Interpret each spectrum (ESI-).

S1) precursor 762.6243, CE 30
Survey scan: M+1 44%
115.9027 (15); 119.0340 (22); 121.0294 (213) [C7H5O2-]
241.2169 (34); 253.2188 (24); 270.2453 (15)
309.3177 (34); 354.3388 (28); 355.3220 (176) [C22H43O3-]
398.3627 (101) [C24H48NO3-]; 410.3647 (81) [C25H48NO3-]; 604.5602 (18)
640.4504 (30); 640.5895 (999) [C39H78NO5- (loss of C7H6O2)]; 641.5922 (125)
Ion formula probably C46H84NO7-. Estimated probability 0.62. Retention 16.7 min.

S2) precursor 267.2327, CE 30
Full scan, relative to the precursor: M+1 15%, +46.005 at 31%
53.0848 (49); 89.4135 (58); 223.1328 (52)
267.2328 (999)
Ion formula C17H31O2-; adduct and structure open. This scan alone may not settle the call. Retention 16.7 min.

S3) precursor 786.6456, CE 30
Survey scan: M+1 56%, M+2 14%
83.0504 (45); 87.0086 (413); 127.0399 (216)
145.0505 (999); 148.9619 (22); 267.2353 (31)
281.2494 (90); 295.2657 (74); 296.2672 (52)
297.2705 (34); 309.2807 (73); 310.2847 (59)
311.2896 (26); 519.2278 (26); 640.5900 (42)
No confident formula. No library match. Retention 16.7 min.

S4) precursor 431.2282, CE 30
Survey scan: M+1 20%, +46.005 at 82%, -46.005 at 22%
59.0139 (999) [C2H3O2-]; 76.6526 (220); 87.0086 (290) [C3H3O3-]
130.4448 (222)
Ion formula probably C21H35O9-. Estimated probability 0.57. Retention 16.7 min.

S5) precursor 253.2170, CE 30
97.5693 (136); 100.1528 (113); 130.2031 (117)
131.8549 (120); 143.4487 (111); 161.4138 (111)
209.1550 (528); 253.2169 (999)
Ion formula C16H29O2-; adduct and structure open. This scan alone may not settle the call. The spectrum may be mixed. Retention 16.7 min.

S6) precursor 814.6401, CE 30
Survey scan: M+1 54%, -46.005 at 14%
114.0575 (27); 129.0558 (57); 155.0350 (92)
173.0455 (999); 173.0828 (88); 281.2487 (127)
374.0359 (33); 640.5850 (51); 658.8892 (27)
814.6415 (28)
No confident formula. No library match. Retention 16.7 min.

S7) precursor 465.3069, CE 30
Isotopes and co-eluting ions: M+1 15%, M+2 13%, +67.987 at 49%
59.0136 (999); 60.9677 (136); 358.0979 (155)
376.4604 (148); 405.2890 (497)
Ranked ion formulas (unconfirmed): C24H41N4O5- 0.19. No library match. Retention 16.7 min.

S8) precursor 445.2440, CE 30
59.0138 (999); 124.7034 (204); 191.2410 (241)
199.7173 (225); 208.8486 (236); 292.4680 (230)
Ion formula probably C22H37O9-. This scan alone may not settle the call. Much of the strong signal is not assigned to this ion. The spectrum may be mixed. Retention 16.7 min.

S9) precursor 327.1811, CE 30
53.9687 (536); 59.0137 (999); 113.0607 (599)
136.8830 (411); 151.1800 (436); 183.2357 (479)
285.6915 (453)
Ion formula C17H27O6-; adduct and structure open. This scan alone may not settle the call. The spectrum may be mixed. Retention 16.7 min.

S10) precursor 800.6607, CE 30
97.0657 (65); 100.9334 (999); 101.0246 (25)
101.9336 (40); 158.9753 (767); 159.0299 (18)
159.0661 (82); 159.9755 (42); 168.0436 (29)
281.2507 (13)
No confident formula. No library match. The spectrum may be mixed. Retention 16.7 min.

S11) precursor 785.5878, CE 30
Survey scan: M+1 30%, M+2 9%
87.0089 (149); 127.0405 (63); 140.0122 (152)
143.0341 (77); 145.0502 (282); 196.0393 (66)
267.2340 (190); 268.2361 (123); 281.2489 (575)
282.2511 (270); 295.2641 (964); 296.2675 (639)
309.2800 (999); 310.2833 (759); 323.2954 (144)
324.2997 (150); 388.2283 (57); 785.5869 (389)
Ion formula probably C44H83NO8P-. Class: Glycerophospholipids. What was isolated is the M+1 isotope of that ion. Estimated probability 0.79. Retention 16.7 min.

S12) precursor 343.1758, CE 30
59.0139 (999) [C2H3O2-]; 76.2188 (289); 87.0090 (353) [C3H3O3-]
184.5177 (273)
Ion formula C17H27O7-; adduct and structure open. Estimated probability 0.99. The spectrum may be mixed. Retention 16.7 min.

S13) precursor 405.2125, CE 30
59.0138 (999) [C2H3O2-]; 70.0169 (167); 159.8695 (157)
Ion formula probably C19H33O9-. Estimated probability 0.64. The spectrum may be mixed. Retention 16.7 min.

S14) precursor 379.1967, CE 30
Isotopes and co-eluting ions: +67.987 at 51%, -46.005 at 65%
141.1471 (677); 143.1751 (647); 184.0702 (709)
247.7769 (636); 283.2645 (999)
Ion formula probably C17H31O9-. This scan alone may not settle the call. Much of the strong signal is not assigned to this ion. Retention 16.7 min.

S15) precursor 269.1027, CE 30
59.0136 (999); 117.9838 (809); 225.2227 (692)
Ion formula probably C13H17O6-. The spectrum may be mixed. Retention 16.7 min.

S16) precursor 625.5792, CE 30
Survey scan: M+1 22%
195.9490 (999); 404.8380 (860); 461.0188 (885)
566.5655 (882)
Ion formula probably C38H75N2O4-. What was isolated is the M+2 isotope of that ion. Retention 16.7 min.

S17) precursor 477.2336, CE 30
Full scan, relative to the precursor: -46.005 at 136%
59.0139 (999) [C2H3O2-]; 219.1999 (292); 287.3060 (278)
Ion formula probably C22H37O11-. Estimated probability 0.59. Retention 16.7 min.

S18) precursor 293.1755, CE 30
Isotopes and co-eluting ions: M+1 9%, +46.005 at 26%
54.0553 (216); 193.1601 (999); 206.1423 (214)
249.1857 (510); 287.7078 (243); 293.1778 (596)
Mass differences fit CO2 to 249.1857. Ranked ion formulas (unconfirmed): C17H25O4- 0.73. If right, neutral C17H26O4, [M-H]-. Under C17H25O4-: main product ions: 249.1857 C16H25O2-, 193.1601 C13H21O-. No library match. Retention 16.7 min.

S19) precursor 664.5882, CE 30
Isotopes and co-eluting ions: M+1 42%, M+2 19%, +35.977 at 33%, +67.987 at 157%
223.2083 (163); 362.3434 (367) [C24H44NO-]; 574.5536 (193)
581.7360 (151); 604.5659 (999) [C39H74NO3- (loss of C2H4O2)]; 605.5692 (209)
638.1209 (138)
C41H78NO5-; most likely C39H75NO3 as [M+CH3COO]-. No structure assigned. Class: Sphingolipids. This scan alone may not settle the call. Estimated probability 0.89. Retention 16.7 min.

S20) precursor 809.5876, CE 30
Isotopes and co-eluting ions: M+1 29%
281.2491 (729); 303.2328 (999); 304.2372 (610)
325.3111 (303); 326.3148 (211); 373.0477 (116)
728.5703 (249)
Ion formula probably C46H83NO8P-. Retention 16.7 min.

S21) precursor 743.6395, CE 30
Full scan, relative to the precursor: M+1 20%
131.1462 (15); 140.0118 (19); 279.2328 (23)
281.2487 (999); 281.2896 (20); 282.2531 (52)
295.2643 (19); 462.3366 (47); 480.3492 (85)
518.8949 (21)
Ranked ion formulas (unconfirmed): C44H87O8- 0.72. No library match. Retention 16.7 min.

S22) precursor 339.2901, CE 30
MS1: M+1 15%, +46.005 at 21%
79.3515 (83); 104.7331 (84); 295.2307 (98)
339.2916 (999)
Ion formula probably C21H39O3-. This scan alone may not settle the call. Retention 16.7 min.

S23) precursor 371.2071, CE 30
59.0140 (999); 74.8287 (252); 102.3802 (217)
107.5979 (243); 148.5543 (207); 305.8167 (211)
Ion formula C19H31O7-; adduct and structure open. This scan alone may not settle the call. Much of the strong signal is not assigned to this ion. The spectrum may be mixed. Retention 16.7 min.

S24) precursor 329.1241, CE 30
59.0138 (999) [C2H3O2-]; 87.0086 (465) [C3H3O3-]; 143.0712 (573) [C7H11O3- (loss of C8H10O5)]
Ion formula probably C15H21O8-. This scan alone may not settle the call. Estimated probability 0.72. The spectrum may be mixed. Retention 16.7 min.

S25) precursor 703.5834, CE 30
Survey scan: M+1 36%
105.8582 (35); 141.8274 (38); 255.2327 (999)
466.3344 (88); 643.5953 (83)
Ranked ion formulas (unconfirmed): C39H79N2O8- 0.22. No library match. Retention 16.8 min.

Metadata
Organism or sample type: Caenorhabditis elegans
Acquired on: Thermo Orbitrap ID-X Tribrid
Sample metadata: genotype: osm-8(dr170) ptr-23(dr180) double mutant; medium: NGM plates with OP50, 51 mM NaCl; material: whole worms (day 1 adults); method: negative mode lipidomics, C18; time: day 1 adult; chromatography: Reversed phase; Thermo Accucore Vanquish C18+ UHPLC (100 x 2.1mm, 1.5um)
Dataset: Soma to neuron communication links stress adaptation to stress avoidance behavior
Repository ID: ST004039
